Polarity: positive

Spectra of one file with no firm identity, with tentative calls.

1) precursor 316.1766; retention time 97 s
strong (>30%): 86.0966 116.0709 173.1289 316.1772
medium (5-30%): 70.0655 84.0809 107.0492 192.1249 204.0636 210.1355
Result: Low-mass fragments fit 173.1289 C8H17N2O2+, 116.0709 C5H10NO2+, 107.0492 C7H7O+, 86.0966 C5H12N+, 84.0809 C5H10N+, 70.0655 C4H8N+. Often a marker: 86.0966 (leucine or isoleucine immonium), 70.0655 (proline immonium); isomers are possible.

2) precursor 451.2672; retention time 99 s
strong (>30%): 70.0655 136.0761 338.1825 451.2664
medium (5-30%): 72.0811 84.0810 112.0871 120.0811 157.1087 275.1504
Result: Low-mass fragments fit 157.1087 C6H13N4O+, 136.0761 C8H10NO+, 120.0811 C8H10N+, 112.0871 C5H10N3+, 84.0810 C5H10N+, 72.0811 C4H10N+, 70.0655 C4H8N+. Often a marker: 136.0761 (tyrosine immonium), 120.0811 (phenylalanine immonium), 70.0655 (proline immonium); isomers are possible. Formula candidates: C21H35N6O5+ (100% of fragment height).

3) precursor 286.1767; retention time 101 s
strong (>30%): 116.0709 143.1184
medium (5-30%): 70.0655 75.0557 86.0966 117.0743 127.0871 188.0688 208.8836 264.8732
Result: Tentatively Ala-Val-Pro, CC(N)C(=O)NC(C(=O)N1CCCC1C(=O)O)C(C)C or a related isomer (C13H23N3O4, [M+H]+). Likely class: Carboxylic acids and derivatives.
Candidates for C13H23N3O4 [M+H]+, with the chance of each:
- Ala-Val-Pro, CC(N)C(=O)NC(C(=O)N1CCCC1C(=O)O)C(C)C, p=0.50
- Val-Ala-Pro, CC(NC(=O)C(N)C(C)C)C(=O)N1CCCC1C(=O)O, p=0.04
- CC(C)CC(N)C(=O)NCC(=O)N1CCCC1C(=O)O, p=0.04
- something else, p=0.42

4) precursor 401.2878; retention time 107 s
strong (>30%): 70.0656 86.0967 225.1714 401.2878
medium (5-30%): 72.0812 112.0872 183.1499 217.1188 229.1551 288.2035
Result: Tentatively Arg-Ile-Ile, CCC(C)C(NC(=O)C(NC(=O)C(N)CCCN=C(N)N)C(C)CC)C(=O)O or a related isomer (C18H36N6O4, [M+H]+). Likely class: Polypeptides.
Candidates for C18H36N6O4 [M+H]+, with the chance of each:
- Arg-Ile-Ile, CCC(C)C(NC(=O)C(NC(=O)C(N)CCCN=C(N)N)C(C)CC)C(=O)O, p=0.12
- Arg-Leu-Ile, CCC(C)C(NC(=O)C(CC(C)C)NC(=O)C(N)CCCN=C(N)N)C(=O)O, p=0.05
- Arg-Leu-Leu, CC(C)CC(NC(=O)C(CC(C)C)NC(=O)C(N)CCCN=C(N)N)C(=O)O, p=0.04
- Arg-Ile-Leu, CCC(C)C(NC(=O)C(N)CCCN=C(N)N)C(=O)NC(CC(C)C)C(=O)O, p=0.04
- something else, p=0.75

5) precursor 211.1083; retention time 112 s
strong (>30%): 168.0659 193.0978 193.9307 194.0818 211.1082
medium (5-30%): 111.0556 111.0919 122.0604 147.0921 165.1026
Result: Precursor loses NH3 to 194.0818, H2O to 193.0978, CH2O2 to 165.1026, CH2O2 + H2O to 147.0921. Peaks explained: 194.0818 C10H12NO3+, 193.0978 C10H13N2O2+, 168.0659 C8H10NO3+, 165.1026 C9H13N2O+, 122.0604 C7H8NO+, 111.0556 C5H7N2O+. C10H15N2O3+; most likely C10H14N2O3 as [M+H]+. No structure assigned.

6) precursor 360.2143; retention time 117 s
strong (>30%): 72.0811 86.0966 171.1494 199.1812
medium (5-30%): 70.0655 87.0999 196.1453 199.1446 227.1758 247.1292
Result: Peaks explained: 199.1812 C11H23N2O+, 86.0966 C5H12N+, 72.0811 C4H10N+. Tentatively Leu-Ile-Asp, CCC(C)C(NC(=O)C(N)CC(C)C)C(=O)NC(CC(=O)O)C(=O)O or a related isomer (C16H29N3O6, [M+H]+).
Candidates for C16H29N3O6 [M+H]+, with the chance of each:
- Leu-Leu-Asp, CC(C)CC(N)C(=O)NC(CC(C)C)C(=O)NC(CC(=O)O)C(=O)O, p=0.05
- Ile-Ile-Asp, CCC(C)C(N)C(=O)NC(C(=O)NC(CC(=O)O)C(=O)O)C(C)CC, p=0.04
- Leu-Ile-Asp, CCC(C)C(NC(=O)C(N)CC(C)C)C(=O)NC(CC(=O)O)C(=O)O, p=0.04
- something else, p=0.87

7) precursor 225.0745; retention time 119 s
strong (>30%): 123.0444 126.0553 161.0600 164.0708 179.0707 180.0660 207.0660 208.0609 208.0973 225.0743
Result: Low-mass fragments fit 123.0444 C7H7O2+.

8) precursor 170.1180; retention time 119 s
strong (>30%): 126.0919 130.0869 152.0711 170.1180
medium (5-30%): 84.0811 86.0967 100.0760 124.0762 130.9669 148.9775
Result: Precursor loses C2H6O to 124.0762. Main product ions: 130.0869 C6H12NO2+, 126.0919 C7H12NO+. Ion formula C9H16NO2+; adduct and structure open.

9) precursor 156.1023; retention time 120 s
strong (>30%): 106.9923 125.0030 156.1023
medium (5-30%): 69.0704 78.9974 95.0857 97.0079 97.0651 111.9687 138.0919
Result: Precursor loses H2O to 138.0919. Peaks explained: 95.0857 C7H11+, 69.0704 C5H9+. C8H14NO2+; most likely C8H13NO2 as [M+H]+. No structure assigned. Some main peaks are unassigned, so the spectrum may be mixed.

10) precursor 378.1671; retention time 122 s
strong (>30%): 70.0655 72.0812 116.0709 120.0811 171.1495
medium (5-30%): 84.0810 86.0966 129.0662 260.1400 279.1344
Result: Fragment formulas: 171.1495 C9H19N2O+, 116.0709 C5H10NO2+, 72.0812 C4H10N+, 70.0655 C4H8N+. [M+H]+ of C18H23N3O6; probably Phe-Asp-Pro, NC(Cc1ccccc1)C(=O)NC(CC(=O)O)C(=O)N1CCCC1C(=O)O or a near isomer. Likely class: Carboxylic acids and derivatives.
Candidates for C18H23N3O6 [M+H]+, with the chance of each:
- Phe-Asp-Pro, NC(Cc1ccccc1)C(=O)NC(CC(=O)O)C(=O)N1CCCC1C(=O)O, p=0.73
- something else, p=0.27

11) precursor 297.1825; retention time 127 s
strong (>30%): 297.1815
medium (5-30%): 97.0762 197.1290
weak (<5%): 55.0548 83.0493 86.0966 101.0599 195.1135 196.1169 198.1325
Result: Tentative composition C15H25N2O4+.

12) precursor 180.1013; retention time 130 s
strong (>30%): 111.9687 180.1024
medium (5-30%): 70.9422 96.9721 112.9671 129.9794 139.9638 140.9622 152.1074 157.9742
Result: Precursor loses CO to 152.1074. C10H14NO2+; most likely C10H13NO2 as [M+H]+. No structure assigned. Some main peaks are unassigned, so the spectrum may be mixed.

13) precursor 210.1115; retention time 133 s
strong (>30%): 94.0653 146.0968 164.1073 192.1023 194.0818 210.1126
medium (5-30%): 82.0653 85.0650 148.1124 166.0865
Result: Precursor loses CH2O2 to 164.1073. Low-mass fragments fit 164.1073 C10H14NO+, 148.1124 C10H14N+, 146.0968 C10H12N+, 94.0653 C6H8N+, 85.0650 C5H9O+, 82.0653 C5H8N+.

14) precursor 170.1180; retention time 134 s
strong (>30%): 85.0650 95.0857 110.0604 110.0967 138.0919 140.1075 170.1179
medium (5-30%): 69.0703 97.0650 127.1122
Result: Precursor loses CH2O to 140.1075, CH4O to 138.0919, C2H4O2 to 110.0967, C2H5NO2 to 95.0857. Assigned ions: 140.1075 C8H14NO+, 138.0919 C8H12NO+, 110.0967 C7H12N+, 110.0604 C6H8NO+. C9H16NO2+; most likely C9H15NO2 as [M+H]+. No structure assigned.

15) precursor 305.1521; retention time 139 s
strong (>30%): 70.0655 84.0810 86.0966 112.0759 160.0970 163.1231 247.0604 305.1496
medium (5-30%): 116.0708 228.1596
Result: Low-mass fragments fit 163.1231 C10H15N2+, 160.0970 C7H14NO3+, 116.0708 C5H10NO2+, 112.0759 C6H10NO+, 86.0966 C5H12N+, 84.0810 C5H10N+, 70.0655 C4H8N+. Often a marker: 86.0966 (leucine or isoleucine immonium), 84.0810 (lysine or pipecolate immonium), 70.0655 (proline immonium); isomers are possible.

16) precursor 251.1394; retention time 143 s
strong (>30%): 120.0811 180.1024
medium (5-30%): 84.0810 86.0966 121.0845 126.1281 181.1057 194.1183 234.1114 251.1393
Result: Tentatively COC(=O)C(Cc1ccccc1)NC(=O)C(C)N or a related isomer (C13H18N2O3, [M+H]+). Likely class: Carboxylic acids and derivatives.
Candidates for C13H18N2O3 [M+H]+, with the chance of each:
- COC(=O)C(Cc1ccccc1)NC(=O)C(C)N, p=0.60
- something else, p=0.40

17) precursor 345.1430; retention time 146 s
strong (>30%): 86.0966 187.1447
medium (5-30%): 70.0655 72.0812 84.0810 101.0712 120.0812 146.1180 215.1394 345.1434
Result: Low-mass fragments fit 146.1180 C7H16NO2+, 120.0812 C8H10N+, 101.0712 C4H9N2O+, 86.0966 C5H12N+, 84.0810 C5H10N+, 72.0812 C4H10N+, 70.0655 C4H8N+. Often a marker: 120.0812 (phenylalanine immonium), 86.0966 (leucine or isoleucine immonium), 70.0655 (proline immonium); isomers are possible.

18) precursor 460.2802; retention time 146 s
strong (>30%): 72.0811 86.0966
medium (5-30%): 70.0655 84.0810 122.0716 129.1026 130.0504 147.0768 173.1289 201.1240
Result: Low-mass fragments fit 173.1289 C8H17N2O2+, 147.0768 C5H11N2O3+, 129.1026 C6H13N2O+, 122.0716 C6H8N3+, 86.0966 C5H12N+, 84.0810 C5H10N+, 72.0811 C4H10N+, 70.0655 C4H8N+. Often a marker: 86.0966 (leucine or isoleucine immonium), 84.0810 (lysine or pipecolate immonium), 70.0655 (proline immonium); isomers are possible.

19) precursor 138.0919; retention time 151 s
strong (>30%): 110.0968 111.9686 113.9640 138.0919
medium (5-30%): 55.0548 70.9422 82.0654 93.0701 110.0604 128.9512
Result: Precursor loses CO to 110.0968, C2H4 to 110.0604, CH3NO to 93.0701. Main product ions: 110.0968 C7H12N+, 110.0604 C6H8NO+, 93.0701 C7H9+, 82.0654 C5H8N+, 55.0548 C4H7+. Tentative composition C8H12NO+.

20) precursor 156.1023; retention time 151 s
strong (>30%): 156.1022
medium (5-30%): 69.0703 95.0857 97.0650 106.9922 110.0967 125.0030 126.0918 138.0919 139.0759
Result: Precursor loses NH3 to 139.0759, H2O to 138.0919, CH2O to 126.0918, CH2O2 to 110.0967. C8H14NO2+; most likely C8H13NO2 as [M+H]+. No structure assigned.

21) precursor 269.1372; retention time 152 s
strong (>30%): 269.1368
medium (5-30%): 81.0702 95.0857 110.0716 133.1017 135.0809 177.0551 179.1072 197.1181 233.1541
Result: Low-mass fragments fit 135.0809 C9H11O+, 133.1017 C10H13+, 110.0716 C5H8N3+, 95.0857 C7H11+, 81.0702 C6H9+. Often a marker: 110.0716 (histidine immonium); isomers are possible.

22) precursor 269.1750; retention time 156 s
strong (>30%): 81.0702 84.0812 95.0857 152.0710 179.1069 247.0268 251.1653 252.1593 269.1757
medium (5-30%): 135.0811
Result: Precursor loses H2O to 251.1653. Low-mass fragments fit 135.0811 C9H11O+, 95.0857 C7H11+, 84.0812 C5H10N+, 81.0702 C6H9+. Often a marker: 84.0812 (lysine or pipecolate immonium); isomers are possible.

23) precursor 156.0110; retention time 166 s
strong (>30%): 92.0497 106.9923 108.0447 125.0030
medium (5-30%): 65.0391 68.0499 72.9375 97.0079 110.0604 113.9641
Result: Precursor loses C3H6 to 113.9641. Tentative composition C6H6NO2S+.

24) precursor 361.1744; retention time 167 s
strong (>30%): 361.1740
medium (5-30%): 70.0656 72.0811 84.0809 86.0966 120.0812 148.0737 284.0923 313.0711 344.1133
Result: Low-mass fragments fit 120.0812 C8H10N+, 86.0966 C5H12N+, 84.0809 C5H10N+, 72.0811 C4H10N+, 70.0656 C4H8N+. Often a marker: 120.0812 (phenylalanine immonium), 86.0966 (leucine or isoleucine immonium), 84.0809 (lysine or pipecolate immonium); isomers are possible.

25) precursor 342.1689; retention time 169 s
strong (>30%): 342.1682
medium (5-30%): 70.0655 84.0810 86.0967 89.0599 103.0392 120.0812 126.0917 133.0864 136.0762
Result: Low-mass fragments fit 136.0762 C8H10NO+, 133.0864 C6H13O3+, 126.0917 C7H12NO+, 120.0812 C8H10N+, 103.0392 C4H7O3+, 89.0599 C4H9O2+, 86.0967 C5H12N+, 70.0655 C4H8N+. Often a marker: 136.0762 (tyrosine immonium), 133.0864 (polyethylene glycol unit), 120.0812 (phenylalanine immonium); isomers are possible. Formula candidates: C13H29NO7P+ (100% of fragment height). If right, neutral C13H28NO7P, [M+H]+.

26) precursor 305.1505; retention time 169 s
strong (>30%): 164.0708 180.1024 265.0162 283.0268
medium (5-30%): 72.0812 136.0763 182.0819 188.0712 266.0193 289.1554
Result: Low-mass fragments fit 136.0763 C8H10NO+, 72.0812 C4H10N+.

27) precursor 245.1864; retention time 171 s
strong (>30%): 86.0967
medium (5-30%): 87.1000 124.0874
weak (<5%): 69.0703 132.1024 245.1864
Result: Tentatively Leucylleucine, CC(C)CC(N)C(=O)NC(CC(C)C)C(=O)O or a related isomer (C12H24N2O3, [M+H]+). Likely class: Carboxylic acids and derivatives.
Candidates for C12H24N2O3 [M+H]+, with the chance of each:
- Leucylleucine, CC(C)CC(N)C(=O)NC(CC(C)C)C(=O)O, p=0.51
- H-Leu-Ile-OH, CCC(C)C(NC(=O)C(N)CC(C)C)C(=O)O, p=0.05
- H-Ile-Leu-OH, CCC(C)C(N)C(=O)NC(CC(C)C)C(=O)O, p=0.04
- Isoleucylisoleucine, CCC(C)C(N)C(=O)NC(C(=O)O)C(C)CC, p=0.03
- something else, p=0.37

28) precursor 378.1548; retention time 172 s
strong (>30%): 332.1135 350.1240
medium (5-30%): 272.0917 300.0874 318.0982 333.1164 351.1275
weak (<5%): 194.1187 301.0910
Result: Precursor loses C2H4 to 350.1240, C2H6O to 332.1135. Assigned ions: 350.1240 C17H20NO7+, 332.1135 C17H18NO6+, 318.0982 C16H16NO6+, 300.0874 C16H14NO5+, 272.0917 C15H14NO4+. Tentative composition C19H24NO7+.

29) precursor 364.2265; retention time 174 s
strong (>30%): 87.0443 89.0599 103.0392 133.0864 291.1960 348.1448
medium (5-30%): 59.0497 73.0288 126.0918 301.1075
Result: Low-mass fragments fit 133.0864 C6H13O3+, 126.0918 C7H12NO+, 103.0392 C4H7O3+, 89.0599 C4H9O2+, 87.0443 C4H7O2+, 73.0288 C3H5O2+, 59.0497 C3H7O+. Often a marker: 133.0864 (polyethylene glycol unit), 89.0599 (polyethylene glycol unit); isomers are possible.

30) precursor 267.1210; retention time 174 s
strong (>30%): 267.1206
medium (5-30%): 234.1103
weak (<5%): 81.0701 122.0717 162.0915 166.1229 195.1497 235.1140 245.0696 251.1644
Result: Low-mass fragments fit 122.0717 C6H8N3+, 81.0701 C6H9+.

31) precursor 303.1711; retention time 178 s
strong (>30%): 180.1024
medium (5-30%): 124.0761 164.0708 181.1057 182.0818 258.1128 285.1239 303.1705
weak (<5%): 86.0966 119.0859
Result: Fragment formulas: 180.1024 C10H14NO2+, 124.0761 C7H10NO+. Tentative composition C17H23N2O3+.

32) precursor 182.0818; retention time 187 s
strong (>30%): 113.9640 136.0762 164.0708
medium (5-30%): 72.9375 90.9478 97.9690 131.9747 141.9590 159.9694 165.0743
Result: Precursor loses H2O to 164.0708, CH2O2 to 136.0762. Tentative composition C9H12NO3+. Some main peaks are unassigned, so the spectrum may be mixed.

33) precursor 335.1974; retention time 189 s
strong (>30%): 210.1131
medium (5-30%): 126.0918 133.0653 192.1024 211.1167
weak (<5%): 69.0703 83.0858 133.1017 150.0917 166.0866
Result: Main product ions: 210.1131 C11H16NO3+, 192.1024 C11H14NO2+. Tentative composition C18H27N2O4+.

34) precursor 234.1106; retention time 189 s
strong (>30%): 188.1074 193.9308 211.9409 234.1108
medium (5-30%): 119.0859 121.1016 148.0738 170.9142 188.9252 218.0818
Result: Ion formula C11H17NNaO3+; adduct and structure open. This ion alone may not settle the call. Some main peaks are unassigned, so the spectrum may be mixed.
